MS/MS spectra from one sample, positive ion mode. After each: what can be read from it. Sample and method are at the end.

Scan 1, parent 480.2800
67.0546[0.201] (C5H7+)
81.0701[0.248] (C6H9+)
95.0856[0.227] (C7H11+)
97.1012[0.347] (C7H13+)
107.0856[0.265] (C8H11+)
109.1013[0.449] (C8H13+)
121.1014[0.186] (C9H13+)
125.0962[0.635] (C8H13O+)
126.0221[0.419]
145.1012[0.168] (C11H13+)
155.1069[0.259] (C9H15O2+)
171.1017[0.189] (C9H15O3+)
173.1173[0.418] (C9H17O3+)
189.1122[0.527] (C9H17O4+)
227.1276[1.000] (C12H19O4+)
228.1311[0.169]
245.1382[0.434] (C12H21O5+)
275.1488[0.275] (C13H23O6+)
335.2368[0.191]
410.2702[0.178]
427.2322[0.228] (C22H35O8+ loss of 2 H2O + NH3)
445.2425[0.513] (C22H37O9+ loss of H2O + NH3)
Annotation?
Best ion formula, uncertain: C22H42NO10+. RT = 2.9 min

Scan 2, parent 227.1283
55.0548[0.180] (C4H7+ loss of C8H12O4)
56.9653[0.186]
57.0704[0.138] (C4H9+ loss of C8H10O4)
67.0546[0.190] (C5H7+ loss of C7H12O4)
69.0703[0.127] (C5H9+ loss of C7H10O4)
71.0859[0.145] (C5H11+ loss of C7H8O4)
81.0701[0.248] (C6H9+ loss of C6H10O4)
83.0857[0.145] (C6H11+ loss of C6H8O4)
97.1013[0.156] (C7H13+ loss of C5H6O4)
99.0805[0.163] (C6H11O+ loss of C6H8O3)
107.0856[0.209] (C8H11+ loss of C4H8O4)
109.1013[0.347] (C8H13+ loss of C4H6O4)
123.0806[0.144] (C8H11O+ loss of C4H8O3)
125.0962[0.338] (C8H13O+ loss of C4H6O3)
151.1120[0.159] (C10H15O+ loss of C2H4O3)
163.1055[0.143]
167.0905[0.166]
176.0959[0.604]
185.1012[1.000]
194.1065[0.567]
209.1536[0.147]
227.1281[0.393] (C12H19O4+ precursor)
Identity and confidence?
The ion is C12H19O4+. A better scan would help confirm this. Estimated probability 0.97. RT = 2.9 min

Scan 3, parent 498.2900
81.0701[0.165] (C6H9+)
85.0649[0.145] (C5H9O+)
95.0856[0.145] (C7H11+)
107.0856[0.140] (C8H11+)
109.1013[0.152] (C8H13+)
121.1012[0.138] (C9H13+)
124.0064[0.244] (C2H6NO3S+)
133.1012[0.144] (C10H13+)
135.1169[0.131] (C10H15+)
147.1169[0.139] (C11H15+)
149.1326[0.129] (C11H17+)
159.1172[0.123] (C12H15+)
161.1327[0.156] (C12H17+)
175.1483[0.138] (C13H19+)
201.1639[0.192] (C15H21+)
215.1797[0.129] (C16H23+)
261.1096[1.000]
321.2576[0.140] (C24H33+ loss of C2H11NO6S)
339.2686[0.214] (C24H35O+ loss of C2H9NO5S)
357.2792[0.261] (C24H37O2+ loss of C2H7NO4S)
382.3118[0.218] (C23H44NOS+ loss of C3O5)
462.2678[0.207] (C26H40NO4S+ loss of 2 H2O)
What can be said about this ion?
The ion is C26H44NO6S+. Likely class: Steroids and steroid derivatives. A better scan would help confirm this. Estimated probability 0.95. RT = 3.0 min

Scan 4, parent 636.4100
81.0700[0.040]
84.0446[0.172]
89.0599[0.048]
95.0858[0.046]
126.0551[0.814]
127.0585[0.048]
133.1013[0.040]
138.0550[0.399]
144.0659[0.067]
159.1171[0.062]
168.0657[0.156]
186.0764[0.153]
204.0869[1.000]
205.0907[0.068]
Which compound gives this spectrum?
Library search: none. Candidate ion formulas, none certain: C35H58NO9+ (93% of fragment height). Small ions: 159.1171 C12H15+, 144.0659 C6H10NO3+, 84.0446 C4H6NO+. Often a marker: 84.0446 (glutamate or glutamine fragment); isomers are possible. RT = 3.0 min

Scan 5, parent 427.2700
59.0497[0.049] (C3H7O+)
71.0495[0.048] (C4H7O+)
81.0701[0.043] (C6H9+)
93.0701[0.050] (C7H9+)
95.0857[0.068] (C7H11+)
99.0441[0.078] (C5H7O2+)
107.0857[0.062] (C8H11+)
109.0650[0.046] (C7H9O+)
109.1011[0.050] (C8H13+)
119.0856[0.047] (C9H11+)
121.1013[0.040] (C9H13+)
123.0805[0.046] (C8H11O+)
125.0961[0.067] (C8H13O+)
127.0753[0.043] (C7H11O2+)
127.1119[0.039] (C8H15O+)
133.1012[0.039] (C10H13+)
137.0963[0.040] (C9H13O+)
145.1015[0.042] (C11H13+)
155.1073[0.041] (C9H15O2+)
165.0911[0.078] (C10H13O2+)
259.1330[0.107]
427.2681[1.000] (C23H39O7+ precursor)
What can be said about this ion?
Best ion formula, uncertain: C23H39O7+. A better scan would help confirm this. Estimated probability 0.78. RT = 3.1 min

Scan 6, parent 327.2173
85.0285[0.093] (C4H5O2+)
89.0598[0.048]
99.0441[0.169] (C5H7O2+)
105.0335[0.067] (C7H5O+)
125.0961[0.043] (C8H13O+)
143.0703[0.290] (C7H11O3+ loss of C11H20O2)
149.0598[1.000] (C9H9O2+ loss of C9H22O3)
150.0632[0.146]
291.1949[0.064] (C18H27O3+ loss of 2 H2O)
What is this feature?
Ion C18H31O5+, likely [M+H]+ of C18H30O5; structure open. A better scan would help confirm this. Estimated probability 0.75. RT = 3.1 min

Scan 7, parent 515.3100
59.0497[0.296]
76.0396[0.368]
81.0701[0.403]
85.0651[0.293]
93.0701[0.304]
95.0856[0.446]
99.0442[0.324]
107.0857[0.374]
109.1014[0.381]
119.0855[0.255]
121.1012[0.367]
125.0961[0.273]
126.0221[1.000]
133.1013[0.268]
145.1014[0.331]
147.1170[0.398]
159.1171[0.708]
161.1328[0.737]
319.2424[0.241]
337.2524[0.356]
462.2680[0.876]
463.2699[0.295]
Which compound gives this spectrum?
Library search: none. No formula scored well. Small ions: 161.1328 C12H17+, 159.1171 C12H15+, 147.1170 C11H15+, 145.1014 C11H13+, 133.1013 C10H13+, 121.1012 C9H13+, 119.0855 C9H11+, 109.1014 C8H13+, 107.0857 C8H11+, 95.0856 C7H11+, 93.0701 C7H9+, 81.0701 C6H9+, 76.0396 C2H6NO2+, 59.0497 C3H7O+. RT = 3.1 min

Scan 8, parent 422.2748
55.0548[0.099] (C4H7+)
67.0546[0.084] (C5H7+)
79.0545[0.061] (C6H7+)
81.0702[0.072] (C6H9+)
83.0857[0.126] (C6H11+)
97.1013[0.414] (C7H13+)
107.0856[0.134] (C8H11+)
125.0962[0.776] (C8H13O+)
126.0995[0.059]
135.0806[0.073] (C9H11O+)
143.1069[0.141] (C8H15O2+)
153.0912[0.124] (C9H13O2+)
171.1018[0.181] (C9H15O3+)
189.1123[1.000] (C9H17O4+)
190.1156[0.104]
227.1280[0.192] (C12H19O4+ loss of C8H21NO4)
245.1384[0.090] (C12H21O5+ loss of C8H19NO3)
313.2004[0.068] (C17H29O5+ loss of C3H11NO3)
369.2279[0.273] (C20H33O6+ loss of 2 H2O + NH3)
370.2309[0.079]
387.2383[0.579] (C20H35O7+ loss of H2O + NH3)
388.2415[0.150]
Best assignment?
Best ion formula, uncertain: C20H40NO8+. RT = 3.2 min

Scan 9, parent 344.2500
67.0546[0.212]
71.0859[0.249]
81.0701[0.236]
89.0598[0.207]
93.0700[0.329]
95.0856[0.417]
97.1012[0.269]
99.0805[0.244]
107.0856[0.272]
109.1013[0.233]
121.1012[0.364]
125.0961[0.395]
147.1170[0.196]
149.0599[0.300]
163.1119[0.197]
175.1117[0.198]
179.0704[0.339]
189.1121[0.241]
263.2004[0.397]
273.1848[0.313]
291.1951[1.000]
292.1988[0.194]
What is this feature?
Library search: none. No formula scored well. Small ions: 121.1012 C9H13+, 109.1013 C8H13+, 107.0856 C8H11+, 97.1012 C7H13+, 95.0856 C7H11+, 93.0700 C7H9+, 89.0598 C4H9O2+, 81.0701 C6H9+, 71.0859 C5H11+, 67.0546 C5H7+. Often a marker: 89.0598 (polyethylene glycol unit); isomers are possible. RT = 3.2 min

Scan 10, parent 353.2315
67.0546[0.038] (C5H7+)
71.0859[0.024] (C5H11+)
79.0544[0.019] (C6H7+)
81.0701[0.053] (C6H9+)
93.0700[0.045] (C7H9+)
95.0856[0.051] (C7H11+)
99.0805[0.057] (C6H11O+)
105.0337[0.020] (C7H5O+)
107.0857[0.034] (C8H11+)
109.1012[0.030] (C8H13+)
113.0598[0.021] (C6H9O2+)
119.0855[0.020] (C9H11+)
121.1012[0.032] (C9H13+)
125.0962[0.023] (C8H13O+)
127.0753[0.043] (C7H11O2+)
133.1012[0.020] (C10H13+)
135.1168[0.021] (C10H15+)
149.0598[0.129] (C9H9O2+)
171.1018[0.028] (C9H15O3+ loss of C9H19NaO2)
261.2209[0.020]
335.2206[0.030] (C18H32NaO4+ loss of H2O)
353.2302[1.000] (C18H34NaO5+ precursor)
Best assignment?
Best ion formula, uncertain: C18H34NaO5+. Estimated probability 0.79. RT = 3.4 min

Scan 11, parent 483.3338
55.0547[0.233] (C4H7+)
67.0546[0.260] (C5H7+)
81.0701[0.407] (C6H9+)
83.0857[0.288] (C6H11+)
93.0700[0.295] (C7H9+)
95.0856[0.313] (C7H11+)
97.1013[0.618] (C7H13+)
107.0856[0.370] (C8H11+)
109.1013[0.213] (C8H13+)
111.0805[0.233] (C7H11O+)
119.0856[0.181] (C9H11+)
121.1012[0.224] (C9H13+)
125.0962[0.750] (C8H13O+)
133.1012[0.192] (C10H13+)
135.1168[0.201] (C10H15+)
147.1171[0.212] (C11H15+)
149.1326[0.220] (C11H17+)
165.1277[0.251] (C11H17O+)
189.1122[0.602] (C9H17O4+)
277.2159[1.000] (C18H29O2+)
278.2192[0.236]
295.2263[0.721] (C18H31O3+ loss of C9H16O4)
Annotation?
Best ion formula, uncertain: C27H47O7+. The call may need more than this one scan. Estimated probability 0.54. RT = 3.6 min

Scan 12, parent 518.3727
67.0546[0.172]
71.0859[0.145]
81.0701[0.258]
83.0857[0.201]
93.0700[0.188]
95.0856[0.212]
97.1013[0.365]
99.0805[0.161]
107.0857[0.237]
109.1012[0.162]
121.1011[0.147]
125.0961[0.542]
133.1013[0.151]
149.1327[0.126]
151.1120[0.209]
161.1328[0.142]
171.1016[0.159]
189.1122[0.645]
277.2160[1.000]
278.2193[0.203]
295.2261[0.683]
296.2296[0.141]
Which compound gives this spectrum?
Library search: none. No formula scored well. Small ions: 161.1328 C12H17+, 149.1327 C11H17+, 133.1013 C10H13+, 121.1011 C9H13+, 109.1012 C8H13+, 107.0857 C8H11+, 97.1013 C7H13+, 95.0856 C7H11+, 93.0700 C7H9+, 83.0857 C6H11+, 81.0701 C6H9+, 71.0859 C5H11+, 67.0546 C5H7+. RT = 3.6 min

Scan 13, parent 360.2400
67.0546[0.145] (C5H7+)
71.0859[0.288] (C5H11+)
93.0700[0.136] (C7H9+)
95.0856[0.448] (C7H11+)
97.1013[0.222] (C7H13+)
99.0805[0.429] (C6H11O+)
105.0336[0.606] (C7H5O+)
109.1013[0.571] (C8H13+)
121.0284[0.796] (C7H5O2+)
125.0961[0.422] (C8H13O+)
137.0961[0.375] (C9H13O+)
155.1067[0.529] (C9H15O2+)
163.0755[0.950] (C10H11O2+ loss of C8H23NO4)
163.1118[0.155] (C11H15O+ loss of C7H19NO5)
164.0789[0.130]
171.1016[0.229] (C9H15O3+ loss of C9H19NO3)
179.0704[1.000] (C10H11O3+ loss of C8H23NO3)
180.0737[0.134]
189.1122[0.909] (C9H17O4+ loss of C9H17NO2)
227.1280[0.222] (C12H19O4+ loss of C6H15NO2)
325.2007[0.323] (C18H29O5+ loss of H2O + NH3)
343.2119[0.553] (C18H31O6+ loss of NH3)
Best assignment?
Best ion formula, uncertain: C18H34NO6+. Estimated probability 0.57. RT = 3.7 min

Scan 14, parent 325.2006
57.0704[0.263] (C4H9+)
67.0546[0.334] (C5H7+)
71.0859[0.214] (C5H11+)
81.0701[0.254] (C6H9+)
85.0649[0.345] (C5H9O+)
93.0700[0.234] (C7H9+)
95.0856[0.596] (C7H11+)
97.1013[0.200] (C7H13+)
99.0805[0.275] (C6H11O+)
107.0856[0.233] (C8H11+)
109.1013[0.828] (C8H13+)
125.0961[0.382] (C8H13O+)
133.1012[0.333] (C10H13+ loss of C8H16O5)
137.0961[0.282] (C9H13O+ loss of C9H16O4)
151.1118[0.327] (C10H15O+ loss of C8H14O4)
155.1067[0.295] (C9H15O2+ loss of C9H14O3)
163.1120[0.145] (C11H15O+ loss of C7H14O4)
189.1121[0.152] (C9H17O4+ loss of C9H12O)
207.1381[0.228] (C13H19O2+ loss of C5H10O3)
245.1899[0.220] (C17H25O+ loss of CH4O4)
273.1847[0.332]
291.1951[1.000]
What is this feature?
Best ion formula, uncertain: C18H29O5+. Estimated probability 0.85. RT = 3.8 min

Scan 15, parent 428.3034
67.0546[0.093] (C5H7+)
69.0702[0.093] (C5H9+)
71.0494[0.093] (C4H7O+)
71.0859[0.134] (C5H11+)
81.0702[0.190] (C6H9+)
83.0858[0.107] (C6H11+)
93.0700[0.179] (C7H9+)
95.0856[0.150] (C7H11+)
99.0442[0.201] (C5H7O2+)
99.0805[0.144] (C6H11O+)
107.0856[0.161] (C8H11+)
109.1012[0.145] (C8H13+)
121.1012[0.107] (C9H13+)
125.0962[0.140] (C8H13O+)
133.0647[0.117] (C9H9O+)
133.1011[0.106] (C10H13+)
147.1169[0.085] (C11H15+)
165.0913[0.243] (C10H13O2+)
193.1224[1.000] (C12H17O2+)
194.1258[0.102]
291.1955[0.302]
365.2327[0.306] (C21H33O5+ loss of C2H9NO)
Which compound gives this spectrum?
Best ion formula, uncertain: C23H42NO6+. A better scan would help confirm this. Estimated probability 0.69. RT = 3.8 min

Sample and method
Organism or sample type: Homo sapiens
Instrument: Q Exactive
Method: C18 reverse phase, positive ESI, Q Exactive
Extract: ethanol-water (9:1)
Material: feces
Time: day 3
